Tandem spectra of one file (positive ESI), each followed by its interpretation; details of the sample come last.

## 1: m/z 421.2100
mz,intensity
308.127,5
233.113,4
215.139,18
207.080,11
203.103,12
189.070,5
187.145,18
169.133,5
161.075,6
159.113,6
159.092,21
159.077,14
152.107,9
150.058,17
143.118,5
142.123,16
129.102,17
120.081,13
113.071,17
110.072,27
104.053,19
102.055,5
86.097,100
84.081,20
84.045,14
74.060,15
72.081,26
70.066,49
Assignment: Likely formula C17H32N4O6S ([M+H]+, ion C17H33N4O6S+). Eluted at 110 s.
Peak assignments: 70.066 C4H8N+ | 72.081 C4H10N+ | 74.060 C3H8NO+ | 84.045 C4H6NO+ | 84.081 C5H10N+ | 86.097 C5H12N+ | 102.055 C4H8NO2+ | 104.053 C4H10NS+ | 110.072 C5H8N3+ | 113.071 C5H9N2O+ | 120.081 C8H10N+ | 142.123 C8H16NO+ | 143.118 C7H15N2O+ | 150.058 C5H12NO2S+ | 152.107 C9H14NO+ | 159.077 C6H11N2O3+ | 159.092 C10H11N2+ | 159.113 C7H15N2O2+ | 161.075 C6H13N2OS+ | 169.133 C9H17N2O+ | 187.145 C9H19N2O2+ | 203.103 C8H15N2O4+ | 215.139 C10H19N2O3+ | 233.113 C9H17N2O5+

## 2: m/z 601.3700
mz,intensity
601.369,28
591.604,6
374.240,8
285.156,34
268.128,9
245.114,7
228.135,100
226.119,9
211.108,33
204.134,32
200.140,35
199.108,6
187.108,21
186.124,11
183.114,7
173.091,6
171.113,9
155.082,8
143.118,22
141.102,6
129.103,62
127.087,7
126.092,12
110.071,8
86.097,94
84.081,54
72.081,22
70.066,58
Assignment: Likely formula C26H48N8O8 ([M+H]+, ion C26H49N8O8+). Eluted at 109 s.
Peak assignments: 70.066 C4H8N+ | 72.081 C4H10N+ | 84.081 C5H10N+ | 86.097 C5H12N+ | 110.071 C5H8N3+ | 126.092 C7H12NO+ | 127.087 C6H11N2O+ | 141.102 C7H13N2O+ | 143.118 C7H15N2O+ | 155.082 C7H11N2O2+ | 171.113 C8H15N2O2+ | 183.114 C9H15N2O2+ | 186.124 C8H16N3O2+ | 187.108 C8H15N2O3+ | 199.108 C9H15N2O3+ | 200.140 C9H18N3O2+ | 204.134 C8H18N3O3+ | 211.108 C10H15N2O3+ | 226.119 C10H16N3O3+ | 228.135 C10H18N3O3+ | 245.114 C10H17N2O5+ | 374.240 C16H32N5O5+ | 601.369 C26H49N8O8+ precursor

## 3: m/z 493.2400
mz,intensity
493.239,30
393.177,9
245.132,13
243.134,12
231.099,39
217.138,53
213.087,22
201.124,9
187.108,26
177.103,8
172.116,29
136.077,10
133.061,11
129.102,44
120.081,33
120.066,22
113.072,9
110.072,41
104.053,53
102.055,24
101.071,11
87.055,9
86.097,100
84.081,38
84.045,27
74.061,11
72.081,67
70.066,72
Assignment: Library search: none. Formula: undetermined. By mass alone: 120.081 C8H10N+, 120.066 C4H10NO3+, 113.072 C5H9N2O+, 110.072 C5H8N3+, 102.055 C4H8NO2+, 101.071 C4H9N2O+, 87.055 C3H7N2O+, 86.097 C5H12N+, 84.081 C5H10N+, 84.045 C4H6NO+, 74.061 C3H8NO+, 72.081 C4H10N+, 70.066 C4H8N+. Commonly read as 120.081 (phenylalanine immonium), 110.072 (histidine immonium), 86.097 (leucine or isoleucine immonium), though other structures fit. Eluted at 109 s.

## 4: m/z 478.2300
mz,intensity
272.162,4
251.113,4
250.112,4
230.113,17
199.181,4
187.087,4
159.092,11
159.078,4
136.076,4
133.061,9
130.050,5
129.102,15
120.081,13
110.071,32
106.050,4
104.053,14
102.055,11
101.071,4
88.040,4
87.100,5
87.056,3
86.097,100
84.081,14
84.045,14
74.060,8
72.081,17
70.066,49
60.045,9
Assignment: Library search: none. Formula candidates: C22H32N5O7+, score 0.17. By mass alone: 159.092 C10H11N2+, 120.081 C8H10N+, 110.071 C5H8N3+, 102.055 C4H8NO2+, 86.097 C5H12N+, 84.081 C5H10N+, 84.045 C4H6NO+, 74.060 C3H8NO+, 72.081 C4H10N+, 70.066 C4H8N+, 60.045 C2H6NO+. Commonly read as 110.071 (histidine immonium), 86.097 (leucine or isoleucine immonium), 70.066 (proline immonium), though other structures fit. Eluted at 111 s.

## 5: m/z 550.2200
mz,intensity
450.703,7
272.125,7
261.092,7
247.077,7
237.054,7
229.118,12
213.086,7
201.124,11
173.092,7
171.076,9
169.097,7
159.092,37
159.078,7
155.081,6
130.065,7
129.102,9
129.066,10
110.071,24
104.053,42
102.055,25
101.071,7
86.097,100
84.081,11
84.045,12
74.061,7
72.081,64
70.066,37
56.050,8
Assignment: Likely formula C21H35N5O10S ([M+H]+, ion C21H36N5O10S+). Eluted at 111 s.
Peak assignments: 56.050 C3H6N+ | 70.066 C4H8N+ | 72.081 C4H10N+ | 74.061 C3H8NO+ | 84.045 C4H6NO+ | 84.081 C5H10N+ | 86.097 C5H12N+ | 101.071 C4H9N2O+ | 102.055 C4H8NO2+ | 104.053 C4H10NS+ | 110.071 C5H8N3+ | 129.066 C5H9N2O2+ | 130.065 C9H8N+ | 155.081 C7H11N2O2+ | 159.092 C10H11N2+ | 169.097 C8H13N2O2+ | 171.076 C7H11N2O3+ | 173.092 C7H13N2O3+ | 201.124 C9H17N2O3+ | 229.118 C10H17N2O4+ | 272.125 C11H18N3O5+

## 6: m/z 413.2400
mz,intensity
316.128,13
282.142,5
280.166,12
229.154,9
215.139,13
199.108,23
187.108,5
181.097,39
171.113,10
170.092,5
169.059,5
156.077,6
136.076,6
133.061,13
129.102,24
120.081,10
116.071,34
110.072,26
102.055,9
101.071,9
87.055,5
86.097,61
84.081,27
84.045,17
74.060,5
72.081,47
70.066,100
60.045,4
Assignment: Ion formula probably C19H33N4O6+. Eluted at 108 s.
Peak assignments: 60.045 C2H6NO+ | 70.066 C4H8N+ | 72.081 C4H10N+ | 74.060 C3H8NO+ | 84.045 C4H6NO+ | 84.081 C5H10N+ | 86.097 C5H12N+ | 87.055 C3H7N2O+ | 101.071 C4H9N2O+ | 102.055 C4H8NO2+ | 110.072 C5H8N3+ | 116.071 C5H10NO2+ | 120.081 C8H10N+ | 133.061 C4H9N2O3+ | 136.076 C8H10NO+ | 156.077 C6H10N3O2+ | 170.092 C7H12N3O2+ | 171.113 C8H15N2O2+ | 181.097 C9H13N2O2+ | 187.108 C8H15N2O3+ | 199.108 C9H15N2O3+ | 215.139 C10H19N2O3+ | 280.166 C14H22N3O3+
Chance of each structure for C19H32N4O6 [M+H]+: CC(C)C(NC(=O)C(NC(=O)C1CCCN1)C(C)O)C(=O)N1CCCC1C(=O)O (in silico): 13% | other: 87%

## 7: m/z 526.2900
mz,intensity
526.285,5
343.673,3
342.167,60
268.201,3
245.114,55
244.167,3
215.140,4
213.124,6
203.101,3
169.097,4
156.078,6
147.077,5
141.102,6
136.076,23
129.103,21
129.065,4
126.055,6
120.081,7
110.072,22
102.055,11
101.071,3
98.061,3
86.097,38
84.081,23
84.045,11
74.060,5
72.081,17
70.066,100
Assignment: [M+H]+ of C24H39N5O8; a weak lead is CCC(C)C(N)C(=O)NC(C)C(=O)N1CCCC1C(=O)N1CCCC1C(=O)NC(CCC(=O)O)C(=O)O or something close to it. Class: Polypeptides. Eluted at 114 s.
Peak assignments: 70.066 C4H8N+ | 72.081 C4H10N+ | 74.060 C3H8NO+ | 84.045 C4H6NO+ | 84.081 C5H10N+ | 86.097 C5H12N+ | 102.055 C4H8NO2+ | 110.072 C5H8N3+ | 120.081 C8H10N+ | 126.055 C6H8NO2+ | 136.076 C8H10NO+ | 141.102 C7H13N2O+ | 147.077 C5H11N2O3+ | 156.078 C6H10N3O2+ | 213.124 C10H17N2O3+ | 215.140 C10H19N2O3+ | 245.114 C10H17N2O5+ | 342.167 C15H24N3O6+ | 526.285 C24H40N5O8+ precursor
Chance of each structure for C24H39N5O8 [M+H]+: CCC(C)C(N)C(=O)NC(C)C(=O)N1CCCC1C(=O)N1CCCC1C(=O)NC(CCC(=O)O)C(=O)O: 21% | CC(C)CC(N)C(=O)NC(C)C(=O)N1CCCC1C(=O)N1CCCC1C(=O)NC(CCC(=O)O)C(=O)O (in silico): 3% | other: 76%

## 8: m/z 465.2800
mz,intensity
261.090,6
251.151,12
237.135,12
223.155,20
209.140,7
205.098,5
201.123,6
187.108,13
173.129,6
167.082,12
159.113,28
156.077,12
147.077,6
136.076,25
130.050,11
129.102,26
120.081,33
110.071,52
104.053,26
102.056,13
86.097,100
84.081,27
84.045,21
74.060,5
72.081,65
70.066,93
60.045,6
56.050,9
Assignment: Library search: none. Formula: undetermined. By mass alone: 173.129 C8H17N2O2+, 167.082 C8H11N2O2+, 159.113 C7H15N2O2+, 147.077 C5H11N2O3+, 136.076 C8H10NO+, 130.050 C5H8NO3+, 120.081 C8H10N+, 110.071 C5H8N3+, 102.056 C4H8NO2+, 86.097 C5H12N+, 84.081 C5H10N+, 84.045 C4H6NO+, 74.060 C3H8NO+, 72.081 C4H10N+, 70.066 C4H8N+, 60.045 C2H6NO+, 56.050 C3H6N+. Commonly read as 136.076 (tyrosine immonium), 120.081 (phenylalanine immonium), 110.071 (histidine immonium), though other structures fit. Eluted at 114 s.

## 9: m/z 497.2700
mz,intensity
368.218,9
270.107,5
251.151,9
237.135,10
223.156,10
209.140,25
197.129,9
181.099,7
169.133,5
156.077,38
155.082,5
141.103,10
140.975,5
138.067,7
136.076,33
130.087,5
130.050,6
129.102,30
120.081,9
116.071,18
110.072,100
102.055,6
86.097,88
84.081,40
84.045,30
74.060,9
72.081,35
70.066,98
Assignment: Ion formula probably C22H37N6O7+. A better scan would help confirm this. Eluted at 114 s.
Peak assignments: 70.066 C4H8N+ | 72.081 C4H10N+ | 74.060 C3H8NO+ | 84.045 C4H6NO+ | 84.081 C5H10N+ | 86.097 C5H12N+ | 102.055 C4H8NO2+ | 110.072 C5H8N3+ | 116.071 C5H10NO2+ | 120.081 C8H10N+ | 130.050 C5H8NO3+ | 130.087 C6H12NO2+ | 136.076 C8H10NO+ | 138.067 C6H8N3O+ | 141.103 C7H13N2O+ | 155.082 C7H11N2O2+ | 156.077 C6H10N3O2+ | 169.133 C9H17N2O+ | 197.129 C10H17N2O2+ | 209.140 C10H17N4O+ | 223.156 C11H19N4O+ | 237.135 C11H17N4O2+ | 251.151 C12H19N4O2+ | 368.218 C18H30N3O5+

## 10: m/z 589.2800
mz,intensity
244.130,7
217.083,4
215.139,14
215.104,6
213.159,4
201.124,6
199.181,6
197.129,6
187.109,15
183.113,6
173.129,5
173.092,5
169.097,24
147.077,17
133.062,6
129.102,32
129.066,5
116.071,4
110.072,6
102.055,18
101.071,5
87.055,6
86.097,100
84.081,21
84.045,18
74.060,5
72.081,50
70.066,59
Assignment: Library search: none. Formula: undetermined. By mass alone: 173.129 C8H17N2O2+, 169.097 C8H13N2O2+, 147.077 C5H11N2O3+, 110.072 C5H8N3+, 102.055 C4H8NO2+, 87.055 C3H7N2O+, 86.097 C5H12N+, 84.081 C5H10N+, 84.045 C4H6NO+, 72.081 C4H10N+, 70.066 C4H8N+. Commonly read as 86.097 (leucine or isoleucine immonium), 84.081 (lysine or pipecolate immonium), 84.045 (glutamate or glutamine fragment), though other structures fit. Eluted at 113 s.

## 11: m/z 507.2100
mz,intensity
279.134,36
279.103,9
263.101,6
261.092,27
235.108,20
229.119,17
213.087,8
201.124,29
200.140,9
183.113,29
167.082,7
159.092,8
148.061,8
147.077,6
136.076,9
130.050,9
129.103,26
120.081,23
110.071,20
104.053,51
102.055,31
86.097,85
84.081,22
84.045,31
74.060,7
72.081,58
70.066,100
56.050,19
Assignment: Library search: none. Formula candidates: C24H35N4O4S2+, score 0.14. By mass alone: 159.092 C10H11N2+, 147.077 C5H11N2O3+, 136.076 C8H10NO+, 130.050 C5H8NO3+, 120.081 C8H10N+, 110.071 C5H8N3+, 102.055 C4H8NO2+, 86.097 C5H12N+, 84.081 C5H10N+, 84.045 C4H6NO+, 74.060 C3H8NO+, 72.081 C4H10N+, 70.066 C4H8N+, 56.050 C3H6N+. Commonly read as 120.081 (phenylalanine immonium), 110.071 (histidine immonium), 86.097 (leucine or isoleucine immonium), though other structures fit. Eluted at 108 s.

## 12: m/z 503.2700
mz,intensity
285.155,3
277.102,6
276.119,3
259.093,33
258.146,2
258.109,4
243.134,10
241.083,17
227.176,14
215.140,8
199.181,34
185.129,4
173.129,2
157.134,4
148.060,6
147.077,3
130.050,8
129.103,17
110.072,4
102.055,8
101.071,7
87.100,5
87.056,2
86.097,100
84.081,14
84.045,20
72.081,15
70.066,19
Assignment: Ion formula probably C22H39N4O9+. Eluted at 111 s.
Peak assignments: 70.066 C4H8N+ | 72.081 C4H10N+ | 84.045 C4H6NO+ | 84.081 C5H10N+ | 86.097 C5H12N+ | 101.071 C4H9N2O+ | 102.055 C4H8NO2+ | 130.050 C5H8NO3+ | 148.060 C5H10NO4+ | 185.129 C9H17N2O2+ | 199.181 C11H23N2O+ | 215.140 C10H19N2O3+ | 227.176 C12H23N2O2+ | 241.083 C10H13N2O5+ | 243.134 C11H19N2O4+ | 258.109 C10H16N3O5+ | 259.093 C10H15N2O6+
Chance of each structure for C22H38N4O9 [M+H]+: CC(C)CC(N)C(=O)NC(CC(C)C)C(=O)NC(CCC(=O)O)C(=O)NC(CCC(=O)O)C(=O)O (in silico): 14% | other: 86%

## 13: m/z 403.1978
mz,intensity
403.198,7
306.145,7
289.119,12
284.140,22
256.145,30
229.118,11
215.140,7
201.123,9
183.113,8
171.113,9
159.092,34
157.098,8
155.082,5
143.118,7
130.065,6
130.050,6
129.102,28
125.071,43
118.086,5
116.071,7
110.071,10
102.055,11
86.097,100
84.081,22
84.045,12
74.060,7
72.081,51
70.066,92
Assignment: [M+H]+ of C20H26N4O5; probably CC(O)C(NC(=O)C(Cc1c[nH]c2ccccc12)NC(=O)C1CCCN1)C(=O)O or a near isomer. Class: Carboxylic acids and derivatives. Eluted at 108 s.
Peak assignments: 70.066 C4H8N+ | 72.081 C4H10N+ | 74.060 C3H8NO+ | 84.045 C4H6NO+ | 84.081 C5H10N+ | 86.097 C5H12N+ | 102.055 C4H8NO2+ | 110.071 C5H8N3+ | 116.071 C5H10NO2+ | 118.086 C5H12NO2+ | 125.071 C6H9N2O+ | 130.050 C5H8NO3+ | 130.065 C9H8N+ | 143.118 C7H15N2O+ | 155.082 C7H11N2O2+ | 157.098 C7H13N2O2+ | 159.092 C10H11N2+ | 171.113 C8H15N2O2+ | 183.113 C9H15N2O2+ | 201.123 C9H17N2O3+ | 215.140 C10H19N2O3+ | 229.118 C10H17N2O4+ | 256.145 C15H18N3O+ | 284.140 C16H18N3O2+ | 289.119 C15H17N2O4+ | 306.145 C15H20N3O4+ (loss of C5H7NO) | 403.198 C20H27N4O5+ precursor
Chance of each structure for C20H26N4O5 [M+H]+: CC(O)C(NC(=O)C(Cc1c[nH]c2ccccc12)NC(=O)C1CCCN1)C(=O)O: 74% | other: 26%

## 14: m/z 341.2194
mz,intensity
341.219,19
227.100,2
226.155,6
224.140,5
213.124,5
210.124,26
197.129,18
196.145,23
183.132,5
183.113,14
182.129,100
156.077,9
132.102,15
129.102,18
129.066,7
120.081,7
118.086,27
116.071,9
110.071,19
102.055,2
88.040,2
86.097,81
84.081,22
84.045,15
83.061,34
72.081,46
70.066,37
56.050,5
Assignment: Ion formula probably C16H29N4O4+. Another ion of the same compound would help confirm this. Eluted at 112 s.
Peak assignments: 56.050 C3H6N+ | 70.066 C4H8N+ | 72.081 C4H10N+ | 83.061 C4H7N2+ | 84.045 C4H6NO+ | 84.081 C5H10N+ | 86.097 C5H12N+ | 110.071 C5H8N3+ | 116.071 C5H10NO2+ | 118.086 C5H12NO2+ | 120.081 C8H10N+ | 129.066 C5H9N2O2+ | 132.102 C6H14NO2+ | 156.077 C6H10N3O2+ | 182.129 C9H16N3O+ | 183.113 C9H15N2O2+ | 196.145 C10H18N3O+ | 197.129 C10H17N2O2+ | 210.124 C10H16N3O2+ | 213.124 C10H17N2O3+ | 224.140 C11H18N3O2+ | 226.155 C11H20N3O2+ | 341.219 C16H29N4O4+ precursor

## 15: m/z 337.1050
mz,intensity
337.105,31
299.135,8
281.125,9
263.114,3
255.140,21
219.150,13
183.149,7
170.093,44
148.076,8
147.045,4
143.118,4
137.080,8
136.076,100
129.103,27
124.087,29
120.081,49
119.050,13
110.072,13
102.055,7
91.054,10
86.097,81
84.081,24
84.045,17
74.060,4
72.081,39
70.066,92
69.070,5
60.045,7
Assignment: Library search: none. Formula candidates: C16H13N6O3+, score 0.25. By mass alone: 170.093 C7H12N3O2+, 136.076 C8H10NO+, 124.087 C6H10N3+, 120.081 C8H10N+, 110.072 C5H8N3+, 102.055 C4H8NO2+, 91.054 C7H7+, 86.097 C5H12N+, 84.081 C5H10N+, 84.045 C4H6NO+, 72.081 C4H10N+, 70.066 C4H8N+, 60.045 C2H6NO+. Commonly read as 136.076 (tyrosine immonium), 120.081 (phenylalanine immonium), 86.097 (leucine or isoleucine immonium), though other structures fit. Eluted at 108 s.

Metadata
Organism: Mus musculus
Instrument: Q Exactive
Study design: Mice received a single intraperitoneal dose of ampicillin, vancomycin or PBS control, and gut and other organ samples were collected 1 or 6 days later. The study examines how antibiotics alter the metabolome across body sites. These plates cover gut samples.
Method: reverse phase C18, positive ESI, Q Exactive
Extract: methanol-water (1:1)
Material: duodenum
Title: ABX 3D Mouse Plates 1-16
Keywords: 3DMouse
